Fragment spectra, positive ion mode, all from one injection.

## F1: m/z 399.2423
105.034,48.9 C7H5O+
109.103,6.7
119.083,6.5 C9H11+
120.090,5.6
121.097,6.5
123.119,6.7
143.015,5.6 C6H7O2S+
145.060,6.5
163.075,100.0 C10H11O2+
199.071,37.1
200.083,10.5
221.118,6.5 C10H21O3S+ (C8H18O4 lost)
243.104,5.9
275.241,6.2 C16H35OS+ (C2H4O6 lost)
299.161,14.5
300.157,13.4
343.153,11.3
379.344,14.0
Which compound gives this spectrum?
C18H39O7S+; most likely C18H38O7S as [M+H]+. No structure assigned. Class: Organic sulfuric acids and derivatives. This scan alone may not settle the call. It comes off at 368 s.
Possible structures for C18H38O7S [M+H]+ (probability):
2-[2-(2-dodecoxyethoxy)ethoxy]ethyl hydrogen sulfate, CCCCCCCCCCCCOCCOCCOCCOS(=O)(=O)O (45%)
other (55%)

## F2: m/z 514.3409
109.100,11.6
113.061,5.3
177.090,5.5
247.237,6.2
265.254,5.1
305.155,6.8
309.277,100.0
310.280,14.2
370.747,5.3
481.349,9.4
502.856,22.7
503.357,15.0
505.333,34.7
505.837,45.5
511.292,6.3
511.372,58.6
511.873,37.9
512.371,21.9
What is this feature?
Best ion formula, uncertain: C24H52NO8S+. Another ion of the same compound would help confirm this. It comes off at 452 s.

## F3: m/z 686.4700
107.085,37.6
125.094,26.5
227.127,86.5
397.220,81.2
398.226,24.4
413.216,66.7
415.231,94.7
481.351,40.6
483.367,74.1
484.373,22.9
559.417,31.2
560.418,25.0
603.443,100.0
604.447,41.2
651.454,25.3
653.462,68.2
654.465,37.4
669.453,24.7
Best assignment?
Best ion formula, uncertain: C33H68NO13+. The call may need more than this one scan. It comes off at 494 s.

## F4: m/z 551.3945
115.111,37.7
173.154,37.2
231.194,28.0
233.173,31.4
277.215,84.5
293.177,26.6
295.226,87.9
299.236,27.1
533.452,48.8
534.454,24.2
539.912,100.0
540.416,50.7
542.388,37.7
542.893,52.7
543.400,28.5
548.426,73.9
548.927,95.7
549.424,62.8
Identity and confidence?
Best ion formula, uncertain: C30H56NaO7+. Another ion of the same compound would help confirm this. It comes off at 510 s.

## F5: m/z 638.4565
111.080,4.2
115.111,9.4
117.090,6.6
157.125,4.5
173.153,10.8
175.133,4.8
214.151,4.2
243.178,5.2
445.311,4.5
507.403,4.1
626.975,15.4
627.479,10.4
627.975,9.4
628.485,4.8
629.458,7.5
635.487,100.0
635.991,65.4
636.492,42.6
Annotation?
Best ion formula, uncertain: C34H65NNaO8+. Another ion of the same compound would help confirm this. It comes off at 544 s.

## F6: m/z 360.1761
105.032,32.1 C7H5O+
106.036,5.6
163.075,100.0 C10H11O2+ (C10H15NO3 lost)
164.077,11.5
What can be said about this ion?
Likely Di(propylene glycol) dibenzoate, CC(COCC(C)OC(=O)c1ccccc1)OC(=O)c1ccccc1 or a close isomer (C20H22O5, [M+NH4]+). It comes off at 578 s.
Possible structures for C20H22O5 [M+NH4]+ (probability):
Di(propylene glycol) dibenzoate, CC(COCC(C)OC(=O)c1ccccc1)OC(=O)c1ccccc1 (34%)
2-(2-benzoyloxypropoxy)propyl benzoate, CC(COC(=O)c1ccccc1)OCC(C)OC(=O)c1ccccc1 (14%)
2-(1-benzoyloxypropan-2-yloxy)propyl benzoate, CC(COC(=O)c1ccccc1)OC(C)COC(=O)c1ccccc1 (6%)
3-(3-benzoyloxypropoxy)propyl benzoate, O=C(OCCCOCCCOC(=O)c1ccccc1)c1ccccc1 (4%)
other (42%)

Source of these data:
Organism: Homo sapiens
Instrument: maXis
Study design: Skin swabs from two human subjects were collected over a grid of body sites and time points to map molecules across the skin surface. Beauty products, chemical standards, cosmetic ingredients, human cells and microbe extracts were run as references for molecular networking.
Run details: material: skin swab
Dataset: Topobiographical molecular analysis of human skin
